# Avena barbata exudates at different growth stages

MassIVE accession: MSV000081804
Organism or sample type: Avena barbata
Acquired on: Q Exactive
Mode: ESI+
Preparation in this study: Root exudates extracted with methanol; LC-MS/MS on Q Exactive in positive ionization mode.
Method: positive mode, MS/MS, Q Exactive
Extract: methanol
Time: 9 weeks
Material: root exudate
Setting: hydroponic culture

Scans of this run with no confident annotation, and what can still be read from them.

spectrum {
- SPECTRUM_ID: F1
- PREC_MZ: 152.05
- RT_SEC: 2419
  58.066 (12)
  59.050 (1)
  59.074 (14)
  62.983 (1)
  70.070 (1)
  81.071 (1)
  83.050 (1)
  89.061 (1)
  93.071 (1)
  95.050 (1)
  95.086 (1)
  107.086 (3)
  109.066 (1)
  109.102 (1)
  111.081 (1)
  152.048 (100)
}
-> Low-mass fragments fit 89.061 C4H9O2+. No formula scored well. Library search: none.

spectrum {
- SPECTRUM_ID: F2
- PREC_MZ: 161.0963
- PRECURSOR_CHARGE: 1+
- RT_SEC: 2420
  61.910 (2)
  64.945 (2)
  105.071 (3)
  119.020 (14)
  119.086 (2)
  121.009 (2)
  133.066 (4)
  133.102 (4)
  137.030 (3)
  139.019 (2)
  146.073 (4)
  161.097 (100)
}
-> Low-mass fragments fit 133.102 C10H13+, 119.086 C9H11+, 105.071 C8H9+. No formula scored well. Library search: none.

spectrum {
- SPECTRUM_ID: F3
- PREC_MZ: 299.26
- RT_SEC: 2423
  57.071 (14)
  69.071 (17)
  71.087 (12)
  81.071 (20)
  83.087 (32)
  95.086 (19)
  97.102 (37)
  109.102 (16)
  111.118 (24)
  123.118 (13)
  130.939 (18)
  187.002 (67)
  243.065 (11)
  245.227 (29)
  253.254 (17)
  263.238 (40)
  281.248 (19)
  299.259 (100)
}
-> Low-mass fragments fit 123.118 C9H15+, 111.118 C8H15+, 109.102 C8H13+, 97.102 C7H13+, 95.086 C7H11+, 83.087 C6H11+, 81.071 C6H9+, 71.087 C5H11+, 69.071 C5H9+. No formula scored well. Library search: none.

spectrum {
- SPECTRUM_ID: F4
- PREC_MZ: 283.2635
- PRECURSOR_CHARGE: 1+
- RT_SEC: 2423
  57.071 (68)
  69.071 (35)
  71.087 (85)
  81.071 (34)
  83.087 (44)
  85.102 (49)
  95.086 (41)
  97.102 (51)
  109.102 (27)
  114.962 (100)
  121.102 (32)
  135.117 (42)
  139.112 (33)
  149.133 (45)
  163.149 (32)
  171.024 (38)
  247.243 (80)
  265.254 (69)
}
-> Low-mass fragments fit 139.112 C9H15O+, 109.102 C8H13+, 97.102 C7H13+, 95.086 C7H11+, 85.102 C6H13+, 83.087 C6H11+, 81.071 C6H9+, 71.087 C5H11+, 69.071 C5H9+. No formula scored well. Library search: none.

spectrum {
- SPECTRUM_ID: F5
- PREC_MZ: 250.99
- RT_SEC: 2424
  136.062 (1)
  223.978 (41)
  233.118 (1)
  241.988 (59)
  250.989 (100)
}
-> Reads as inorganic or metal-containing ion.

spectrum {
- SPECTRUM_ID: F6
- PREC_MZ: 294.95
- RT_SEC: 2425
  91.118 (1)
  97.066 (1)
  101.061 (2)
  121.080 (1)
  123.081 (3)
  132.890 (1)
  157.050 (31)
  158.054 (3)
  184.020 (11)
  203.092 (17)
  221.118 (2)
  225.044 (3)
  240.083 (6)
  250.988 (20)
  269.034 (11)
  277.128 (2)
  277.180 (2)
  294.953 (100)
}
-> No formula scored well. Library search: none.

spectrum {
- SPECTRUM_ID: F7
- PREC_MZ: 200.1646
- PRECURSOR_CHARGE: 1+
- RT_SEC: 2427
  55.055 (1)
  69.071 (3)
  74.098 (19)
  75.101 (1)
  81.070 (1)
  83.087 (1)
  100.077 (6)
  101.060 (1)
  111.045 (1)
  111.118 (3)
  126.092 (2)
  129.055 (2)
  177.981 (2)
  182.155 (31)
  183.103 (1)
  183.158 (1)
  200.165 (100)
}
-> Low-mass fragments fit 126.092 C7H12NO+, 111.118 C8H15+, 100.077 C5H10NO+, 74.098 C4H12N+. No formula scored well. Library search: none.

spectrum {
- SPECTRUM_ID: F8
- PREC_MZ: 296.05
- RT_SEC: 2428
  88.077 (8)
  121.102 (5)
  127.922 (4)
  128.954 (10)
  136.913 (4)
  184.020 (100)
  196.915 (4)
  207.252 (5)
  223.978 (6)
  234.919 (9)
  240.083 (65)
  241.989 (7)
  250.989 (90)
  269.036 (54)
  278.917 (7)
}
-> Low-mass fragments fit 88.077 C4H10NO+. No formula scored well. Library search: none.

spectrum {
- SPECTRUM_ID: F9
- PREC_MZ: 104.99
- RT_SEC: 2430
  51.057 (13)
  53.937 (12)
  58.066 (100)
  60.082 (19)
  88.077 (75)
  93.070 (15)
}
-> No formula scored well. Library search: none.

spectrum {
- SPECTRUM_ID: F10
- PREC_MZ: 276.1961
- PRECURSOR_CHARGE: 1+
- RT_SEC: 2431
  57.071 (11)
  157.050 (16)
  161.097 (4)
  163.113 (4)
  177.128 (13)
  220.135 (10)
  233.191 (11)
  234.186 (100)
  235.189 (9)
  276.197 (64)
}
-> No formula scored well. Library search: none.

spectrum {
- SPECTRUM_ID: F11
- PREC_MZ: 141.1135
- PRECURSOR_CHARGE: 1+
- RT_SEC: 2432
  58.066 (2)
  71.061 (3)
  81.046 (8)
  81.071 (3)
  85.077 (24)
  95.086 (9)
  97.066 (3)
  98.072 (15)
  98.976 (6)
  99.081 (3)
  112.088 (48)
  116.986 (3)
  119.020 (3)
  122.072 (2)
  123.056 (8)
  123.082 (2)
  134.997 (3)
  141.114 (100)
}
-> Low-mass fragments fit 85.077 C4H9N2+, 81.046 C4H5N2+, 71.061 C3H7N2+. No formula scored well. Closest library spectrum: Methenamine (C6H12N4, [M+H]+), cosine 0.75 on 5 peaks; too weak to name it.

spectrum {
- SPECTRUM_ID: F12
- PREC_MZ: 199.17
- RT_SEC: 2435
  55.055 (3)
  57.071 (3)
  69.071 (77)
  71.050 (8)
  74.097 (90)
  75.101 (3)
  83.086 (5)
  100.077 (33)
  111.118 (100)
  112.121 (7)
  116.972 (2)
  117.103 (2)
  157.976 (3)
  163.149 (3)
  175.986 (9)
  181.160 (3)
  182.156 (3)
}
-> Low-mass fragments fit 111.118 C8H15+, 83.086 C6H11+, 69.071 C5H9+. No formula scored well. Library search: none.

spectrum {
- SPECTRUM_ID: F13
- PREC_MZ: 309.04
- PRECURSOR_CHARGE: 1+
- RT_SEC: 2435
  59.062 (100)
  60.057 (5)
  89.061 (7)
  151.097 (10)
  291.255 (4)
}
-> Low-mass fragments fit 89.061 C4H9O2+. No formula scored well. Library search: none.

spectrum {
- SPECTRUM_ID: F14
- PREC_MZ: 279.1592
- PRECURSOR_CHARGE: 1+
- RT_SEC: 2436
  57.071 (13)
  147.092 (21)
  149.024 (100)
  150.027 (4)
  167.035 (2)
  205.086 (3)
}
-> Low-mass fragments fit 147.092 C9H11N2+. No formula scored well. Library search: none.

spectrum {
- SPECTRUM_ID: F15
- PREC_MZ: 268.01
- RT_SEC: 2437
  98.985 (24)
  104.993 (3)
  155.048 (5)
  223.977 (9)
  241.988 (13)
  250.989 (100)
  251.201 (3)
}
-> Reads as inorganic or metal-containing ion.

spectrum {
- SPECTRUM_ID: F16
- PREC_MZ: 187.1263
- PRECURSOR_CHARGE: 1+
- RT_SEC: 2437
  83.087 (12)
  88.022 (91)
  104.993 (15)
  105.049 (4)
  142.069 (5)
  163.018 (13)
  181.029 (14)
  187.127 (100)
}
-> Low-mass fragments fit 83.087 C6H11+. No formula scored well. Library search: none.

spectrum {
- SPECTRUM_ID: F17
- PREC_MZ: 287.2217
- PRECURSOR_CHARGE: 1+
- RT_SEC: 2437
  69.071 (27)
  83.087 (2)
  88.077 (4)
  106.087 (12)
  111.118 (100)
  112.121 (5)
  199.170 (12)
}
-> Low-mass fragments fit 111.118 C8H15+, 69.071 C5H9+. No formula scored well. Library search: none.

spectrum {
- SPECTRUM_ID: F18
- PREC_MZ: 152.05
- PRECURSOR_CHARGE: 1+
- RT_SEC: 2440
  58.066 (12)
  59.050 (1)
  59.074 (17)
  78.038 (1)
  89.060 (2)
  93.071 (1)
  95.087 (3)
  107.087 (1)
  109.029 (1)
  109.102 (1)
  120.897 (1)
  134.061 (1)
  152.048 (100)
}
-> Low-mass fragments fit 89.060 C4H9O2+. No formula scored well. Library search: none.

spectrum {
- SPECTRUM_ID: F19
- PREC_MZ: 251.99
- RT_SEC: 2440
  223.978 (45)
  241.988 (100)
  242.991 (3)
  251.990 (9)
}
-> Reads as inorganic or metal-containing ion.

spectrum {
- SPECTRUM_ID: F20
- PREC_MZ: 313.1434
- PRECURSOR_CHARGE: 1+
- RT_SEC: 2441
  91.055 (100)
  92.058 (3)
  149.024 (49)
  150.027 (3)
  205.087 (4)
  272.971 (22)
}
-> Low-mass fragments fit 91.055 C7H7+. Often a marker: 91.055 (benzyl or tropylium); isomers are possible. No formula scored well. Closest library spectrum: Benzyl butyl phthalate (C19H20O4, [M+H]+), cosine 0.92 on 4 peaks; too weak to name it.

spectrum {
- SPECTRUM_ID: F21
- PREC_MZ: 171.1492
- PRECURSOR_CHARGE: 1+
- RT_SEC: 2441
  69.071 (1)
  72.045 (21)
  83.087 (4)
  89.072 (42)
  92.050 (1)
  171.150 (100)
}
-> Low-mass fragments fit 89.072 C3H9N2O+, 83.087 C6H11+, 72.045 C3H6NO+. No formula scored well. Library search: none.

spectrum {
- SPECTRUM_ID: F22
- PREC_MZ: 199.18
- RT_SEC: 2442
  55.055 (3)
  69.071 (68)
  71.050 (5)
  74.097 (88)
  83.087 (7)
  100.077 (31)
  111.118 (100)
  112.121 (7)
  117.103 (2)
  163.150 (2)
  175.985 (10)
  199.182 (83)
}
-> Low-mass fragments fit 111.118 C8H15+, 100.077 C5H10NO+, 83.087 C6H11+, 74.097 C4H12N+, 71.050 C4H7O+, 69.071 C5H9+. No formula scored well. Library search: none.

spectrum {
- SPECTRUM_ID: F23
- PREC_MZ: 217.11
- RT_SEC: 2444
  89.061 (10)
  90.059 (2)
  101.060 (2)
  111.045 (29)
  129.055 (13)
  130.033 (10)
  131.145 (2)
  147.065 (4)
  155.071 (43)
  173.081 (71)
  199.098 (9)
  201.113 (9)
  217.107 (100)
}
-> No formula scored well. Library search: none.

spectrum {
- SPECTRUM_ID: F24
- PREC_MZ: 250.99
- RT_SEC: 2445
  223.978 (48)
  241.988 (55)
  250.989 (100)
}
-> Reads as inorganic or metal-containing ion.

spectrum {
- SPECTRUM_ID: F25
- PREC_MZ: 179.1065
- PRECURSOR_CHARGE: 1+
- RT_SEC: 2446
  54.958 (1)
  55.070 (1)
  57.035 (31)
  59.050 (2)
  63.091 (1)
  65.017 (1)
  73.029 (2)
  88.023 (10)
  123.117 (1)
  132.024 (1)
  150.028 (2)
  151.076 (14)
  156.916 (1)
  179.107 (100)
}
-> Low-mass fragments fit 73.029 C3H5O2+, 59.050 C3H7O+. No formula scored well. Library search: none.
